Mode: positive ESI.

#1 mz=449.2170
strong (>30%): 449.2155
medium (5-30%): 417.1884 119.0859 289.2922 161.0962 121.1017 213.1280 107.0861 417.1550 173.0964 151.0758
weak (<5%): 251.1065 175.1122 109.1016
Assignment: Ion formula probably C24H33O8+. Estimated probability 0.78. Eluted at 650 s.
Fragment ions: 449.2155 C24H33O8+ precursor; 213.1280 C15H17O+; 175.1122 C12H15O+; 173.0964 C12H13O+; 161.0962 C11H13O+; 151.0758 C9H11O2+; 121.1017 C9H13+; 119.0859 C9H11+; 109.1016 C8H13+; 107.0861 C8H11+

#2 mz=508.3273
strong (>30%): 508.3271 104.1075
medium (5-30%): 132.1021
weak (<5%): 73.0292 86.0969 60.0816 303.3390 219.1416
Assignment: [M+H]+ of C28H45NO7; probably CCC=CCC=CCC=CCC=CCC=CCC(=O)OCC(O)COC(OCC[N+](C)(C)C)C(=O)[O-] or a near isomer. Estimated probability 0.71. Eluted at 658 s.
Ranked candidates for C28H45NO7 [M+H]+: CCC=CCC=CCC=CCC=CCC=CCC(=O)OCC(O)COC(OCC[N+](C)(C)C)C(=O)[O-] 71%; none of these 29%
Fragment ions: 508.3271 C28H46NO7+ precursor; 132.1021 C6H14NO2+; 104.1075 C5H14NO+

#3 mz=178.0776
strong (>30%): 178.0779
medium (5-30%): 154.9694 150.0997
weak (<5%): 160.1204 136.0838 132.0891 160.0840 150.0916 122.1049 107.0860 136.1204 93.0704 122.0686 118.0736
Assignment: No confident match or formula. Eluted at 639 s.

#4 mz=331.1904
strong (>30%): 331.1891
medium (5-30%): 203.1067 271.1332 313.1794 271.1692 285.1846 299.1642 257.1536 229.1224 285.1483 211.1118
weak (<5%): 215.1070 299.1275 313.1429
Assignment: Neutral losses: H2O to 313.1794, CH4O to 299.1642, CH2O2 to 285.1846, C2H4O2 to 271.1692. Eluted at 659 s.

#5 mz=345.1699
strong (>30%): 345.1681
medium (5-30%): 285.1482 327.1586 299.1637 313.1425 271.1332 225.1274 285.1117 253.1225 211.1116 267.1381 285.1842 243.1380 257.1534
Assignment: Neutral losses: C2H4O2 to 285.1482. Eluted at 638 s.

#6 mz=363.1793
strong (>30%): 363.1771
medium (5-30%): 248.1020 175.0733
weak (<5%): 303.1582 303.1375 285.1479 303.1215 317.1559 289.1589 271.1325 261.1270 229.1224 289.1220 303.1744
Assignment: Neutral losses: C2H4O2 to 303.1582. Eluted at 647 s.

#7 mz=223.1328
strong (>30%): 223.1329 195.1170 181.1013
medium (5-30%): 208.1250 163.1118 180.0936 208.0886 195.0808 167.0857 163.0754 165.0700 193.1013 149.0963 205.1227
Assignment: Ion C13H19O3+, likely [M+H]+ of C13H18O3; structure open. Eluted at 648 s.

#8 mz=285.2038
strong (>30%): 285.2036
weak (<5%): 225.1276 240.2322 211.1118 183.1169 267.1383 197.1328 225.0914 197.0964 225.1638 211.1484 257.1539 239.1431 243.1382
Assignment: No annotation. Eluted at 657 s.

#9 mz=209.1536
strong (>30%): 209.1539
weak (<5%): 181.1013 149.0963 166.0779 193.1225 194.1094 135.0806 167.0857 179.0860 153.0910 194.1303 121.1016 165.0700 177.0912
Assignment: Ion formula probably C13H21O2+. Eluted at 637 s.

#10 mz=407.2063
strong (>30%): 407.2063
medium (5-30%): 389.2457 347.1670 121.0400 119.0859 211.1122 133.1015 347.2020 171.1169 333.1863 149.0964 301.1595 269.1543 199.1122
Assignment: Ion C22H31O7+, likely [M+H]+ of C22H30O7; structure open. A better scan would help confirm this. Estimated probability 0.70. Eluted at 656 s.
Fragment ions: 407.2063 C22H31O7+ precursor; 269.1543 C18H21O2+; 211.1122 C15H15O+; 199.1122 C14H15O+; 171.1169 C13H15+; 149.0964 C10H13O+; 133.1015 C10H13+; 119.0859 C9H11+

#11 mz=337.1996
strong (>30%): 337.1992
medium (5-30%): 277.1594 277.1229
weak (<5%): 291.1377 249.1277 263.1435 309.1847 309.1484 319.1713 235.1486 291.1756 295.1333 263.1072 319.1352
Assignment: Probably not a sample metabolite as such: calcium adduct ion, CaC17H33N2S+. Estimated probability 0.60. Eluted at 655 s.

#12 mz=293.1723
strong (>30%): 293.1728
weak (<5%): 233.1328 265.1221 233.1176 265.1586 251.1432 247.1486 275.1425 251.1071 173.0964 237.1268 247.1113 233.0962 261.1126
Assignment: No annotation. Eluted at 646 s.

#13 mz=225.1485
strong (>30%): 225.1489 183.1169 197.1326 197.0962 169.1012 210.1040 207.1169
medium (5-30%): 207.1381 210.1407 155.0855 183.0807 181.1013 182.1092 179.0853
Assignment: Ion C13H21O3+, likely [M+H]+ of C13H20O3; structure open. Eluted at 646 s.

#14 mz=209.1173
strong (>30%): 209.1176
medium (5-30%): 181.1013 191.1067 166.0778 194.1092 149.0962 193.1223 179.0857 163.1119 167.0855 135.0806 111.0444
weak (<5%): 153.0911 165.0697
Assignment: Composition C12H17O3+; not identified further. Eluted at 640 s.

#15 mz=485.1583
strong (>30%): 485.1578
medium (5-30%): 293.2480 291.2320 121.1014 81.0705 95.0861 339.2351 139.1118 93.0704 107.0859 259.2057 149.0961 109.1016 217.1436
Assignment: Low-mass fragments fit 149.0961 C10H13O+, 139.1118 C9H15O+, 121.1014 C9H13+, 109.1016 C8H13+, 107.0859 C8H11+, 95.0861 C7H11+, 93.0704 C7H9+, 81.0705 C6H9+. Eluted at 646 s.

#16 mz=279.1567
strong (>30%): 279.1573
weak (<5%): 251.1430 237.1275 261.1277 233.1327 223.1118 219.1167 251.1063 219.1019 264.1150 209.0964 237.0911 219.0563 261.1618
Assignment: Ion formula probably C14H24NaO4+. The call may need more than this one scan. Eluted at 647 s.

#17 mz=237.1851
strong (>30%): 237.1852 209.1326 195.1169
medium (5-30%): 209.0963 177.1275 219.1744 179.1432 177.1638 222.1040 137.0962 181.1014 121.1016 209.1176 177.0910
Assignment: Ion C15H25O2+, likely [M+H]+ of C15H24O2; structure open. Eluted at 645 s.

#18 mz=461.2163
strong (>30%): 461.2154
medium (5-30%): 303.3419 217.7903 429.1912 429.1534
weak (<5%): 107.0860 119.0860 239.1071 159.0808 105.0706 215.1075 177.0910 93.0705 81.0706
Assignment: Ion formula probably C25H33O8+. A better scan would help confirm this. Estimated probability 0.85. Eluted at 648 s.
Fragment ions: 461.2154 C25H33O8+ precursor; 429.1912 C24H29O7+; 239.1071 C16H15O2+; 215.1075 C14H15O2+; 177.0910 C11H13O2+; 159.0808 C11H11O+; 119.0860 C9H11+; 107.0860 C8H11+; 105.0706 C8H9+; 93.0705 C7H9+; 81.0706 C6H9+

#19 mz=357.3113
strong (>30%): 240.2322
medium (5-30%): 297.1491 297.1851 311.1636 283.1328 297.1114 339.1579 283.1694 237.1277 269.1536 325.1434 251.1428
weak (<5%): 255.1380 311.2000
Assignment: Ion C20H41N2O3+, likely [M+H]+ of C20H40N2O3; structure open. Estimated probability 0.84. Eluted at 643 s.
Fragment ions: 240.2322 C15H30NO+

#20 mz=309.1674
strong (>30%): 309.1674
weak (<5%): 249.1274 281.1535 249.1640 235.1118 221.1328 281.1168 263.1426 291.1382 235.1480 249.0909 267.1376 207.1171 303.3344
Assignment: Probably not a sample metabolite as such: calcium adduct ion, CaC15H29N2S+. Estimated probability 0.59. Eluted at 649 s.

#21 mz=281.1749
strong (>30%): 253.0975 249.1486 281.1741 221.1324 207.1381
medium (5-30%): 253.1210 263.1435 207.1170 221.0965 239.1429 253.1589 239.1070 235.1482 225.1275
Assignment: Ion C16H25O4+, likely [M+H]+ of C16H24O4; structure open. Eluted at 660 s.

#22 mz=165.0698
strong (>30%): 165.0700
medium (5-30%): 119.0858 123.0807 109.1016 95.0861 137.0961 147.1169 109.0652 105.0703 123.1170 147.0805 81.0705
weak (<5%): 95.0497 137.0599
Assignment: No confident match or formula. Eluted at 650 s.

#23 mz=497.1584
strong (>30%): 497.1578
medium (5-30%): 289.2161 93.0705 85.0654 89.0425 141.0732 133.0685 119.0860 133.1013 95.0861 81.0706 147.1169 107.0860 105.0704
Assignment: Low-mass fragments fit 147.1169 C11H15+, 133.1013 C10H13+, 119.0860 C9H11+, 107.0860 C8H11+, 105.0704 C8H9+, 95.0861 C7H11+, 93.0705 C7H9+, 85.0654 C5H9O+, 81.0706 C6H9+. Eluted at 656 s.

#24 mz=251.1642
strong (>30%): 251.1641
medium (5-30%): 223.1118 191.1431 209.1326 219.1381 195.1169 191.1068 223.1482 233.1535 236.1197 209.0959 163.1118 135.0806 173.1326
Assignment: Ion C15H23O3+, likely [M+H]+ of C15H22O3; structure open. Estimated probability 0.88. Eluted at 651 s.
Fragment ions: 251.1641 C15H23O3+ precursor; 233.1535 C15H21O2+; 219.1381 C14H19O2+; 191.1431 C13H19O+; 191.1068 C12H15O2+; 173.1326 C13H17+; 163.1118 C11H15O+; 135.0806 C9H11O+

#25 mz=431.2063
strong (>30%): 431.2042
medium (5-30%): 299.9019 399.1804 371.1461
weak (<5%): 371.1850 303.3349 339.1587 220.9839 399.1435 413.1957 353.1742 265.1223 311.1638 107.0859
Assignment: Neutral losses: H2O to 413.1957, CH4O to 399.1804, C2H4O2 to 371.1850. Low-mass fragments fit 107.0859 C8H11+. Eluted at 637 s.

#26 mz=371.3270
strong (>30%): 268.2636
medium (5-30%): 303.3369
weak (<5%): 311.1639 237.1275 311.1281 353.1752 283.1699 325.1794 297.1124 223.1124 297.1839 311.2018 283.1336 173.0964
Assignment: Ion formula probably C21H43N2O3+. Estimated probability 0.88. Eluted at 659 s.
Fragment ions: 268.2636 C17H34NO+

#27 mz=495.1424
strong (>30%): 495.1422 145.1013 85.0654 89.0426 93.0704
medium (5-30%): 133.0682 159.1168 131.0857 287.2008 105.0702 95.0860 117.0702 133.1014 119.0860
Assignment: Low-mass fragments fit 159.1168 C12H15+, 145.1013 C11H13+, 133.1014 C10H13+, 131.0857 C10H11+, 119.0860 C9H11+, 117.0702 C9H9+, 105.0702 C8H9+, 95.0860 C7H11+, 93.0704 C7H9+, 85.0654 C5H9O+. Eluted at 637 s.

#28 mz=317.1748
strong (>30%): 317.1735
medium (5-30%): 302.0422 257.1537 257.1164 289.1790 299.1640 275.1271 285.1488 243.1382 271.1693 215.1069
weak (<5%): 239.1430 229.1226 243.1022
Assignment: Neutral losses: H2O to 299.1640, CH4O to 285.1488, CH2O2 to 271.1693, C2H4O2 to 257.1537. Eluted at 652 s.

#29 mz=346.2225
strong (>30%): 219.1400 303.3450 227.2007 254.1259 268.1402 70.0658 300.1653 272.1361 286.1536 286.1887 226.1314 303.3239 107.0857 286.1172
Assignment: Low-mass fragments fit 107.0857 C8H11+, 70.0658 C4H8N+. Commonly read as 70.0658 (proline immonium), though other structures fit. Eluted at 642 s.

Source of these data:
Listed for the study as a whole: Synechococcus, environmental samples
Mass spectrometer: Orbitrap QExactive HF
Preparation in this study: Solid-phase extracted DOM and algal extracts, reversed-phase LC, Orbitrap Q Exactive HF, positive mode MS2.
Sample metadata: material: mixture of algal extract and marine DOM
Dataset: DOM Interlab-LCMS 2021 - lab15
